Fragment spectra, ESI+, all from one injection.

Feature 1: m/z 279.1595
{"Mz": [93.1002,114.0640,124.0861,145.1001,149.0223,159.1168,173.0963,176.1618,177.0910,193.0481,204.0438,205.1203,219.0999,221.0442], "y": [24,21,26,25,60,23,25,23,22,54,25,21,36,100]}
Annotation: Ion formula C16H23O4+; adduct and structure open. tR 1507 s.

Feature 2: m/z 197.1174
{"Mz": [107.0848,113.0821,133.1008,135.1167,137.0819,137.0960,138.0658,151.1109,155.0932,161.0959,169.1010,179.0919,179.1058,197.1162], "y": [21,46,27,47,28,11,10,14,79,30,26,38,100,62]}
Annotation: Likely Loliolide, CC1(C)CC(O)CC2(C)OC(=O)C=C12 (C11H16O3, [M+H]+). tR 1511 s.
Assigned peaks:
  107.0848 C8H11+
  133.1008 C10H13+
  135.1167 C10H15+
  137.0960 C9H13O+
  151.1109 C10H15O+
  161.0959 C11H13O+
  179.1058 C11H15O2+
  197.1162 C11H17O3+ precursor
Structure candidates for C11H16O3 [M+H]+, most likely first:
  Loliolide, CC1(C)CC(O)CC2(C)OC(=O)C=C12 (79%)
  something else (21%)

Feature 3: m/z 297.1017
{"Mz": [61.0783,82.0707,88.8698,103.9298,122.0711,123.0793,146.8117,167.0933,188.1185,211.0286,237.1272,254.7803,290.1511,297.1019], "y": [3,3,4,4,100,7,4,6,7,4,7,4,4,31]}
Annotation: Best ion formula, uncertain: C12H17N4O3S+. A better scan would help confirm this. tR 1518 s.
Assigned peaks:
  122.0711 C6H8N3+
  167.0933 C7H11N4O+
  188.1185 C11H14N3+
  211.0286 C7H7N4O2S+
  297.1019 C12H17N4O3S+ precursor

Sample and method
Source given for the study: environmental samples
Acquired on: Q Exactive
Preparation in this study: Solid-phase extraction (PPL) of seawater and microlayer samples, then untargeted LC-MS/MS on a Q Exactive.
Setting: seaspray mesocosm
Material: dissolved organic matter
Extract: solid-phase extraction (PPL)
Title: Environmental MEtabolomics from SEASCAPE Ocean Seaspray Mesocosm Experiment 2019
